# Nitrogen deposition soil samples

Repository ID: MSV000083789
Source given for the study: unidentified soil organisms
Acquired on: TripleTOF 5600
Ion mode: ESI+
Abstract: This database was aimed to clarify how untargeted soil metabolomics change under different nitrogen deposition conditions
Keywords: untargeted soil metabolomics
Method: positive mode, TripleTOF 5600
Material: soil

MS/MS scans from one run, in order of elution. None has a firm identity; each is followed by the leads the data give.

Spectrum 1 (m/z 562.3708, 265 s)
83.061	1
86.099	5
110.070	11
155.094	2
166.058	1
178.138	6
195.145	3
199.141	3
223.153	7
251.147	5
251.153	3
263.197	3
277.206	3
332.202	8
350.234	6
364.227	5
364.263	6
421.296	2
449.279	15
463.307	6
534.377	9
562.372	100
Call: Losses from the precursor: CO to 534.377. Fragments with one fitting formula: 83.061 C4H7N2+.

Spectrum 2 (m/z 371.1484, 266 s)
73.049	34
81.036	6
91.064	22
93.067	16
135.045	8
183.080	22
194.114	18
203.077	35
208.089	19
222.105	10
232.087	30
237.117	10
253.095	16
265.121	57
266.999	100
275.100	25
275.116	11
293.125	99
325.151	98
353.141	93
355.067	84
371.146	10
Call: Best ion formula, uncertain: C21H23O6+. A better scan would help confirm this. Some main peaks are unassigned, so the spectrum may be mixed.

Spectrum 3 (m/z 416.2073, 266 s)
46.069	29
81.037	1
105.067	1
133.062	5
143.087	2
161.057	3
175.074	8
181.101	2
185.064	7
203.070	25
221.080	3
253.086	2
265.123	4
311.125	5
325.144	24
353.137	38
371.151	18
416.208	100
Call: Best ion formula, uncertain: C23H30NO6+. Class: Prenol lipids. A better scan would help confirm this.
Peaks:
  416.208 C23H30NO6+ (precursor)
  371.151 C21H23O6+
  353.137 C21H21O5+
  325.144 C20H21O4+
  265.123 C18H17O2+
  253.086 C16H13O3+
  221.080 C12H13O4+
  203.070 C12H11O3+
  181.101 C14H13+
  175.074 C11H11O2+
  143.087 C11H11+

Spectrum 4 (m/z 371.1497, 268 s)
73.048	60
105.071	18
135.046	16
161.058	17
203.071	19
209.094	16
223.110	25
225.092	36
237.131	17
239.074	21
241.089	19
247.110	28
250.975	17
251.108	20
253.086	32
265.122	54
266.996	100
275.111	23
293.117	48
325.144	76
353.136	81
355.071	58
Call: Best ion formula, uncertain: C21H23O6+.

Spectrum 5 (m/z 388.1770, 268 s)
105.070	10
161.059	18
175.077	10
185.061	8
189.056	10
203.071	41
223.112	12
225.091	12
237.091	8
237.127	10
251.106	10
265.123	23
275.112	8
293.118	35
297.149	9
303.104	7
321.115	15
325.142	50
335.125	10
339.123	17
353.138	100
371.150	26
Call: Losses from the precursor: NH3 to 371.150, H2O + NH3 to 353.138. Tentative formulas, best first: C21H26NO6+ (score 0.67, explains 89%). The first would be C21H22O6 as [M+NH4]+. Assuming C21H26NO6+: fragments: 371.150 C21H23O6+, 353.138 C21H21O5+, 339.123 C20H19O5+, 325.142 C20H21O4+, 297.149 C19H21O3+, 293.118 C19H17O3+, 265.123 C18H17O2+, 251.106 C17H15O2+, 237.127 C17H17O+, 237.091 C16H13O2+, 225.091 C15H13O2+, 223.112 C16H15O+, 203.071 C12H11O3+, 189.056 C11H9O3+, 185.061 C12H9O2+, 175.077 C11H11O2+, 161.059 C10H9O2+, 105.070 C8H9+.

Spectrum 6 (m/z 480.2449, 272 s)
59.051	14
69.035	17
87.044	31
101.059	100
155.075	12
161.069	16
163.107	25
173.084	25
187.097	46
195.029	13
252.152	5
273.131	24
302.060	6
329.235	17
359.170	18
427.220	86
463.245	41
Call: Fragments with one fitting formula: 163.107 C6H15N2O3+, 87.044 C4H7O2+.

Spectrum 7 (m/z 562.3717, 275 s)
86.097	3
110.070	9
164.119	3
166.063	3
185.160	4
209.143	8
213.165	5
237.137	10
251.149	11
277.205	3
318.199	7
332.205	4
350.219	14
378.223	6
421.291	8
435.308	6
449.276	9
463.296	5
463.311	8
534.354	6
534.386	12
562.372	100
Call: Best ion formula, uncertain: C28H48N7O5+.
Possible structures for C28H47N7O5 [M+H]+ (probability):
  CCC(C)C1NC(=O)C(C(C)C)NC(=O)C(Cc2cnc[nH]2)NC(=O)C(C(C)C)NC(=O)C(CC(C)C)NC1=O (in silico): 11%
  not listed: 89%
Peaks:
  562.372 C28H48N7O5+ (precursor)
  534.354 C27H46N6O5+•
  463.296 C27H37N5O2+•
  449.276 C23H37N4O5+
  435.308 C22H39N6O3+
  421.291 C21H37N6O3+
  378.223 C17H28N7O3+
  350.219 C17H28N5O3+
  332.205 C12H26N7O4+
  277.205 C17H27NO2+•
  237.137 C13H19NO3+•
  213.165 C16H21+
  209.143 C12H19NO2+•
  166.063 C9H10O3+•
  164.119 C9H14N3+
  86.097 C5H12N+

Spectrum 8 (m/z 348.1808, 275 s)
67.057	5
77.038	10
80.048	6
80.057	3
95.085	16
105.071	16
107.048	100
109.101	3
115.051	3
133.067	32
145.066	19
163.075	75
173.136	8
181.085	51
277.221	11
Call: Tentatively OCC(O)COc1ccc(Cc2ccc(OCC3CO3)cc2)cc1 (C19H22O5, [M+NH4]+). Class: Benzene and substituted derivatives.
Possible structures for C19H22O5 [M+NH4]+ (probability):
  OCC(O)COc1ccc(Cc2ccc(OCC3CO3)cc2)cc1: 60%
  not listed: 40%
Peaks:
  181.085 C10H13O3+
  163.075 C10H11O2+
  107.048 C7H7O+
  95.085 C7H11+
  77.038 C6H5+

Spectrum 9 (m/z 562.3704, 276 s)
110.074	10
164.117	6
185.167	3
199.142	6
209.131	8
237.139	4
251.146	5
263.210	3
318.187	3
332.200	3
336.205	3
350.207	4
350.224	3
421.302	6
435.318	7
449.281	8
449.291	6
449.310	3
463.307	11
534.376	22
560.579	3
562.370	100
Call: Likely formula C28H47N7O5 ([M+H]+, ion C28H48N7O5+). Class: Carboxylic acids and derivatives. A better scan would help confirm this.
Peaks:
  562.370 C28H48N7O5+ (precursor)
  534.376 C27H48N7O4+
  449.310 C24H41N4O4+
  449.291 C27H37N4O2+
  449.281 C26H35N5O2+•
  350.207 C18H28N3O4+
  332.200 C20H28O4+•
  318.187 C11H24N7O4+
  251.146 C7H19N6O4+
  237.139 C16H17N2+

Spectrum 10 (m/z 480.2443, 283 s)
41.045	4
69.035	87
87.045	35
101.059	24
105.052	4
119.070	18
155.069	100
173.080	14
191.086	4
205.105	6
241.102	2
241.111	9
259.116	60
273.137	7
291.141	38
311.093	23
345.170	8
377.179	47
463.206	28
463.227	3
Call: Ion formula C21H38NO11+; adduct and structure open. A better scan would help confirm this.

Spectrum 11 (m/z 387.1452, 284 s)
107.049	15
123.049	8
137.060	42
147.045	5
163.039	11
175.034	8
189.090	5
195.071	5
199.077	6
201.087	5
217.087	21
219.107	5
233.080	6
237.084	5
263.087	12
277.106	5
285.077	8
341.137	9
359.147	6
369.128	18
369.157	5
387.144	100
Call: Best ion formula, uncertain: C21H23O7+.
Peaks:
  387.144 C21H23O7+ (precursor)
  359.147 C20H23O6+
  341.137 C20H21O5+
  285.077 C16H13O5+
  277.106 C15H17O5+
  233.080 C13H13O4+
  217.087 C13H13O3+
  199.077 C13H11O2+
  163.039 C9H7O3+
  147.045 C9H7O2+
  137.060 C8H9O2+
  107.049 C7H7O+

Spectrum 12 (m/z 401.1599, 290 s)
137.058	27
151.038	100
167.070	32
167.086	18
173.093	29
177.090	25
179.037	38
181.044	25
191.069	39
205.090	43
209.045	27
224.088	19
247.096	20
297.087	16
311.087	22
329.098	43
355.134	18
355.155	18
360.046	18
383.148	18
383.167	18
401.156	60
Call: Losses from the precursor: H2O to 383.148, CH2O2 to 355.155.

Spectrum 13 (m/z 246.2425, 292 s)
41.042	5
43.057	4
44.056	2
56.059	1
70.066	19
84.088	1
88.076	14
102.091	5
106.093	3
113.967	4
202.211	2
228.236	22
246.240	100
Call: Fragments with one fitting formula: 88.076 C4H10NO+.

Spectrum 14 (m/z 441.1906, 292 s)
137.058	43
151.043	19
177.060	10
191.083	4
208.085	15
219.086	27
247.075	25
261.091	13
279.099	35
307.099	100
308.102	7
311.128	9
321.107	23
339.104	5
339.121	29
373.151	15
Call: Tentatively COc1cc(C2Oc3c(OC)cc(C=CC=O)cc3C2COC(=O)CC(C)C)ccc1O or a related isomer (C25H28O7, [M+H]+). A better scan would help confirm this.
Possible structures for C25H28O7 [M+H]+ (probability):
  COc1cc(C2Oc3c(OC)cc(C=CC=O)cc3C2COC(=O)CC(C)C)ccc1O: 35%
  not listed: 65%
Peaks:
  339.121 C20H19O5+
  339.104 C23H15O3+
  311.128 C19H19O4+
  307.099 C19H15O4+
  261.091 C18H13O2+
  247.075 C17H11O2+
  219.086 C9H15O6+

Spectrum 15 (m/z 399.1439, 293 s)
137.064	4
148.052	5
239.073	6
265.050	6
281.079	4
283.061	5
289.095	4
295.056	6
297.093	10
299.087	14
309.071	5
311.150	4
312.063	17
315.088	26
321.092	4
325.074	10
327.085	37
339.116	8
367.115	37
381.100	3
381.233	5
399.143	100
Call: Likely formula C22H22O7 ([M+H]+, ion C22H23O7+).
Peaks:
  399.143 C22H23O7+ (precursor)
  327.085 C18H15O6+
  315.088 C17H15O6+
  312.063 C17H12O6+•
  297.093 C21H13O2+
  283.061 C16H11O5+
  281.079 C17H13O4+
  265.050 C16H9O4+
  148.052 C9H8O2+•

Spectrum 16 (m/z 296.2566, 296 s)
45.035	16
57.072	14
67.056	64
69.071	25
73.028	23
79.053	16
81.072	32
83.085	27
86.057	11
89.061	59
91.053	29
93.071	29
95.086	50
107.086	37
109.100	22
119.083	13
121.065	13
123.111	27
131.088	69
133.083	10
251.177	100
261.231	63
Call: Best ion formula, uncertain: C18H34NO2+. A better scan would help confirm this. Some main peaks are unassigned, so the spectrum may be mixed.

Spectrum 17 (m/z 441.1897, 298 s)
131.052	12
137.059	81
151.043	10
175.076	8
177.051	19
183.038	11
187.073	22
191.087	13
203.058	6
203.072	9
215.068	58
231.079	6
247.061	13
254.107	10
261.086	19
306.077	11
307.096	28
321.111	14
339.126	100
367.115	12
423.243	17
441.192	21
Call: Ion formula C25H29O7+; adduct and structure open. A better scan would help confirm this.

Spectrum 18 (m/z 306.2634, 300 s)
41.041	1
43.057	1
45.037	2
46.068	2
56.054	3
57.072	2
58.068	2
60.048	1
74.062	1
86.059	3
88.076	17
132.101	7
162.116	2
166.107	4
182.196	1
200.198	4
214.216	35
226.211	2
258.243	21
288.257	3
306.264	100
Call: Fragments with one fitting formula: 88.076 C4H10NO+. Tentative formulas, best first: C16H36NO4+ (score 0.48, explains 47%).

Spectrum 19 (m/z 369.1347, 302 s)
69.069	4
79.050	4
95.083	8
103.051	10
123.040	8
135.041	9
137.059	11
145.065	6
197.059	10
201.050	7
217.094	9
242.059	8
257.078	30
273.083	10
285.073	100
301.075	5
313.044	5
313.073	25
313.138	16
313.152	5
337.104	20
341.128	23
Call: Ion formula C21H21O6+; adduct and structure open. A better scan would help confirm this.

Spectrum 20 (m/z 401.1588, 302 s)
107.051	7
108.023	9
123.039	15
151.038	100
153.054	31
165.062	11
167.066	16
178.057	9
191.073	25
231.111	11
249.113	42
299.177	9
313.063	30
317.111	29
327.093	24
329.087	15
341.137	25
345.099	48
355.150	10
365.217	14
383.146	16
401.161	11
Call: Likely formula C22H24O7 ([M+H]+, ion C22H25O7+).

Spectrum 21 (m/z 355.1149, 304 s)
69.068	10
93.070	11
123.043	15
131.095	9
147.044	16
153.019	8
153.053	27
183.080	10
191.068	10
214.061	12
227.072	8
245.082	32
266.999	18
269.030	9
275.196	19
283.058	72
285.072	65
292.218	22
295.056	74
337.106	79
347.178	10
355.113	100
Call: Best ion formula, uncertain: C18H20NaO6+.
Peaks:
  355.113 C18H20NaO6+ (precursor)
  337.106 C18H18NaO5+
  295.056 C15H12NaO5+
  285.072 C14H14NaO5+
  283.058 C14H12NaO5+
  245.082 C14H13O4+
  227.072 C14H11O3+
  214.061 C11H11NaO3+•
  191.068 C9H12NaO3+
  183.080 C13H11O+
  153.053 C6H10NaO3+
  153.019 C7H5O4+
  147.044 C9H7O2+
  123.043 C5H8NaO2+
  93.070 C7H9+

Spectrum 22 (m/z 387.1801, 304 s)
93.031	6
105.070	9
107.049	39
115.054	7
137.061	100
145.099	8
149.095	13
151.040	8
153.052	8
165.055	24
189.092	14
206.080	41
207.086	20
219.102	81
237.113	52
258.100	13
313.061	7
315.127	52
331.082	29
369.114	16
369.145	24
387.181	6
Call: Likely formula C22H26O6 ([M+H]+, ion C22H27O6+).
Peaks:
  387.181 C22H27O6+ (precursor)
  237.113 C13H17O4+
  219.102 C13H15O3+
  189.092 C12H13O2+
  165.055 C9H9O3+
  137.061 C8H9O2+
  115.054 C9H7+
  107.049 C7H7O+
  105.070 C8H9+
